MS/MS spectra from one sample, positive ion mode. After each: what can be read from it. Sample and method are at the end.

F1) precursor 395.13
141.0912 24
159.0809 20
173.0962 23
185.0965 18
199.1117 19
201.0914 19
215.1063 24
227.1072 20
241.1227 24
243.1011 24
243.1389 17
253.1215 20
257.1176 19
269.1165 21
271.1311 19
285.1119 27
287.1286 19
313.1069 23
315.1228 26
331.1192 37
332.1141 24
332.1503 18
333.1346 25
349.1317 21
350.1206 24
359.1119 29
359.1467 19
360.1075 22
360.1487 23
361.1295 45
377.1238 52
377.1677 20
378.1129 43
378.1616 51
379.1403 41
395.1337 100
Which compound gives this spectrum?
Reads as metal adduct ion. Confidence 0.71. tR 3.6 min.

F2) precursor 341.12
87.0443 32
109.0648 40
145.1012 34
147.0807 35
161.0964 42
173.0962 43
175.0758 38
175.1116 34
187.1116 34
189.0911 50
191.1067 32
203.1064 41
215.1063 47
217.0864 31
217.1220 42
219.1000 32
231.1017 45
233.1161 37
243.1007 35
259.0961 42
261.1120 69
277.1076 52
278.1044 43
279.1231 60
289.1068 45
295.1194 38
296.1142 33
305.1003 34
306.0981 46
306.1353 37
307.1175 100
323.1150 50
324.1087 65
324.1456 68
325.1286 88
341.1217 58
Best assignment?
Likely calcium adduct ion: CaC14H25N2O3S+. Confidence 0.54. tR 3.7 min.

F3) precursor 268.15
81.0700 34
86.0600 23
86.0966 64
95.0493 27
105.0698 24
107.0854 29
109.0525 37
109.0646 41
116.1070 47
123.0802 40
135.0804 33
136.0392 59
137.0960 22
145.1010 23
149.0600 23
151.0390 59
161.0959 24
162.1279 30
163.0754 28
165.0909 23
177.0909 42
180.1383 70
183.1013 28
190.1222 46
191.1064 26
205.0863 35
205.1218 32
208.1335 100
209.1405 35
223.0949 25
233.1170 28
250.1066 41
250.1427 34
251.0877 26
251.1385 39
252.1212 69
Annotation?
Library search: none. Formula: undetermined. By mass alone: 116.1070 C6H14NO+, 95.0493 C6H7O+, 86.0600 C4H8NO+. tR 3.7 min.

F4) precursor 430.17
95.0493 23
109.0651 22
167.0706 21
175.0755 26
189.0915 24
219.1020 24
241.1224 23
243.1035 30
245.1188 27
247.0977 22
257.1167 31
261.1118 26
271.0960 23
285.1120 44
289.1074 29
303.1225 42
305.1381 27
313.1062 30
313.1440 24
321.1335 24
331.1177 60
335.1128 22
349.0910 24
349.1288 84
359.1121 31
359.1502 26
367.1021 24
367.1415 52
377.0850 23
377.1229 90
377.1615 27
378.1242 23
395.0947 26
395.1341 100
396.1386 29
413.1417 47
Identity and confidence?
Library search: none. Formula: undetermined. By mass alone: 109.0651 C7H9O+, 95.0493 C6H7O+. tR 3.6 min.

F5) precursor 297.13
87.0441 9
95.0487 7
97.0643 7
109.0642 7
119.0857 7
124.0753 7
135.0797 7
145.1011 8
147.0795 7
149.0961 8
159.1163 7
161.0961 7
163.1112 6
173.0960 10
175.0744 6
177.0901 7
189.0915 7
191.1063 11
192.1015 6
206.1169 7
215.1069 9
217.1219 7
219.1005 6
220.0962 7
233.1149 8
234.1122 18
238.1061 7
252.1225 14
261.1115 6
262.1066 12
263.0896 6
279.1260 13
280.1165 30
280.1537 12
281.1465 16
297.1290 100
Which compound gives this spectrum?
Likely calcium adduct ion: CaC13H25N2OS+. Confidence 0.55. tR 3.6 min.

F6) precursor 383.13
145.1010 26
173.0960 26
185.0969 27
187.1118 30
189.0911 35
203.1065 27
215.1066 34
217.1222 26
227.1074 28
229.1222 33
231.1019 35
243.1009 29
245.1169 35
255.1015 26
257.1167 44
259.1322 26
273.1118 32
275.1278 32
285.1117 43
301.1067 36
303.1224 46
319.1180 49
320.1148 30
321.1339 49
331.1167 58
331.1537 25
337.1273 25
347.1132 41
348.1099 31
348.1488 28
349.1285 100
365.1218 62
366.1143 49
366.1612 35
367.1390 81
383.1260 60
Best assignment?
Likely calcium adduct ion: CaC16H27N2O4S+. Confidence 0.70. tR 3.7 min.

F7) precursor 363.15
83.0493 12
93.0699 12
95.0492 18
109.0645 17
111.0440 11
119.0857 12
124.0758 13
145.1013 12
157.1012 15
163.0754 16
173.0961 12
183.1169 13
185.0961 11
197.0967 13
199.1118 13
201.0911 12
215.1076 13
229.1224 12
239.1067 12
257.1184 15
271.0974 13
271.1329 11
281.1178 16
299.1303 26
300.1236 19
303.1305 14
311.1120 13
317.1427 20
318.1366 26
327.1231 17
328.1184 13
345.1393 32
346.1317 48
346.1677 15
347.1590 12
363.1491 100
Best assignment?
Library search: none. Formula: undetermined. By mass alone: 157.1012 C12H13+, 145.1013 C11H13+, 124.0758 C7H10NO+, 119.0857 C9H11+, 95.0492 C6H7O+, 93.0699 C7H9+, 83.0493 C5H7O+. tR 3.6 min.

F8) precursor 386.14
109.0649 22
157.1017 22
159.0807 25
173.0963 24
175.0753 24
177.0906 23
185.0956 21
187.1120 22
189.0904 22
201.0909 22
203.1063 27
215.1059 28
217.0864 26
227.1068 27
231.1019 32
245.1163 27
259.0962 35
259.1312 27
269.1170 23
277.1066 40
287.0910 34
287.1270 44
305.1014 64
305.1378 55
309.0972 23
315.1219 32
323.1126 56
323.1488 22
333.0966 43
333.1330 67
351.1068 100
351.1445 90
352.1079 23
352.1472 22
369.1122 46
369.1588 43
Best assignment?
Reads as metal adduct ion. This scan alone may not settle the call. Confidence 0.69. tR 3.7 min.

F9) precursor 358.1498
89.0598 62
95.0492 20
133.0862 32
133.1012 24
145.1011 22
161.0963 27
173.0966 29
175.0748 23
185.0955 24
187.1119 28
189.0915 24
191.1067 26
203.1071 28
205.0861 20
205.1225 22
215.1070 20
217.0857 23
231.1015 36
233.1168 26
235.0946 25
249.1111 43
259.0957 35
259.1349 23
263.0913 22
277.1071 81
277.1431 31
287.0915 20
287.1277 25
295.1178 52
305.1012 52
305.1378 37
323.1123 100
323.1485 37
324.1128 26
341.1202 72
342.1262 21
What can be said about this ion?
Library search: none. Formula: undetermined. By mass alone: 145.1011 C11H13+, 133.1012 C10H13+, 133.0862 C6H13O3+, 95.0492 C6H7O+, 89.0598 C4H9O2+. Possible markers: 133.0862 (polyethylene glycol unit), 89.0598 (polyethylene glycol unit). tR 3.7 min.

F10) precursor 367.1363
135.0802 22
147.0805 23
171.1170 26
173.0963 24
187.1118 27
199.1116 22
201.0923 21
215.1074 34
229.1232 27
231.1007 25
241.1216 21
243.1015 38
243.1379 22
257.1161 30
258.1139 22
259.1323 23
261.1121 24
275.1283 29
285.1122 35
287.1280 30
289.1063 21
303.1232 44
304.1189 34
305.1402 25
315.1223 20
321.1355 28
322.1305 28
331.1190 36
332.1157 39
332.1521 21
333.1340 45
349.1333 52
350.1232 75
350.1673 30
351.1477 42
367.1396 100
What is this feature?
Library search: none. Formula: undetermined. By mass alone: 171.1170 C13H15+. tR 3.6 min.

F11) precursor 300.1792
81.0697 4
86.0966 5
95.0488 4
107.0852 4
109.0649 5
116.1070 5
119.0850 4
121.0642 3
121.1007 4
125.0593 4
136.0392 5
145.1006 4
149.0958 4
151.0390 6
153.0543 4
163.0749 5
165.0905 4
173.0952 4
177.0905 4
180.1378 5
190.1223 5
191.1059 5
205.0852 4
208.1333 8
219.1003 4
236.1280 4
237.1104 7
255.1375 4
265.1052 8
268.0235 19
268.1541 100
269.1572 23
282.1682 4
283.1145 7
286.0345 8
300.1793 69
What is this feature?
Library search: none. Formula: undetermined. By mass alone: 109.0649 C7H9O+, 86.0966 C5H12N+. tR 3.7 min.

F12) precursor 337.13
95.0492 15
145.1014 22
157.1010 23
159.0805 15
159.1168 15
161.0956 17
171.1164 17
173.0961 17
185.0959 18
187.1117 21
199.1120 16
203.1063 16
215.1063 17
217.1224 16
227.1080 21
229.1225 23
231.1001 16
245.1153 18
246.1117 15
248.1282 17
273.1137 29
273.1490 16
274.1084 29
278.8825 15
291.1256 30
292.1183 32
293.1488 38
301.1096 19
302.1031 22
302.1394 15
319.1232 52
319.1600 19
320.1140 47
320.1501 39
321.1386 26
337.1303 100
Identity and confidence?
Likely calcium adduct ion: CaC14H23N3O4+. This scan alone may not settle the call. Confidence 0.69. tR 3.7 min.

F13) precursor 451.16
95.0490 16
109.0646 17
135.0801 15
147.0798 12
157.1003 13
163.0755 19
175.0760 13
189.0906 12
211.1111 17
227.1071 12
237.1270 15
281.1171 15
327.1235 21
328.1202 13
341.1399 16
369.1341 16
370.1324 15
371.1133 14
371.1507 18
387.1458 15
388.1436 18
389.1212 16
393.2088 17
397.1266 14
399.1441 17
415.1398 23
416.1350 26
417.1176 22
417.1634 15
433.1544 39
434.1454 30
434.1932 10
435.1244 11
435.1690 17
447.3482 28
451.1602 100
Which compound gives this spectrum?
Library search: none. Formula: undetermined. tR 3.8 min.

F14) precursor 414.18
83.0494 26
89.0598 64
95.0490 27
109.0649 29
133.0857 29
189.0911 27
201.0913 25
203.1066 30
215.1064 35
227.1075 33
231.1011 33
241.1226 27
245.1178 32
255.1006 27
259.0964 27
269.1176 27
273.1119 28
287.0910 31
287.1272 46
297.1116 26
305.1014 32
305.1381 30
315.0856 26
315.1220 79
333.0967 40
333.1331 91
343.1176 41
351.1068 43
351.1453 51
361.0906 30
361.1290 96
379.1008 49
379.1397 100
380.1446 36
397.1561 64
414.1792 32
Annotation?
Reads as metal adduct ion. Confidence 0.75. tR 3.7 min.

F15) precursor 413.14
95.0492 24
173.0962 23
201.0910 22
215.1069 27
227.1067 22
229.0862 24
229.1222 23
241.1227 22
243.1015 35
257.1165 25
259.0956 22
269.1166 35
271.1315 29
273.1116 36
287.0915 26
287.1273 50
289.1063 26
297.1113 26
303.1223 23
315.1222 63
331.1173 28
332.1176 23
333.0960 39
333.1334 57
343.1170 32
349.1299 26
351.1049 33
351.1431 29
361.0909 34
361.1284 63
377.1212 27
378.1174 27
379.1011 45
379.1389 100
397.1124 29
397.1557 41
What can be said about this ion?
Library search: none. Formula: undetermined. By mass alone: 95.0492 C6H7O+. tR 3.7 min.

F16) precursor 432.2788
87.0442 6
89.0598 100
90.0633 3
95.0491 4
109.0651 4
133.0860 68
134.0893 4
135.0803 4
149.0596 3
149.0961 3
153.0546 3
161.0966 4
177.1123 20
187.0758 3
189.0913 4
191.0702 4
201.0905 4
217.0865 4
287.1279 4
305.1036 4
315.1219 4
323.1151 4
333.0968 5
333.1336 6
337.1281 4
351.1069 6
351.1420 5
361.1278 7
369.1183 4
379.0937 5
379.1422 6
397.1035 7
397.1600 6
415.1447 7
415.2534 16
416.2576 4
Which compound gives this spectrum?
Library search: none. Formula: undetermined. By mass alone: 133.0860 C6H13O3+, 89.0598 C4H9O2+, 87.0442 C4H7O2+. Possible markers: 133.0860 (polyethylene glycol unit), 89.0598 (polyethylene glycol unit). tR 3.6 min.

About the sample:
Source given for the study: environmental samples
Instrument: Q Exactive
Preparation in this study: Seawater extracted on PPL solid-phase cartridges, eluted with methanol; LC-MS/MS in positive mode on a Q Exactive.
Material: seawater dissolved organic matter
Extract: PPL solid-phase extraction
Method: positive mode
Title: Marine DOM Hawaii K-Bay Survey
MassIVE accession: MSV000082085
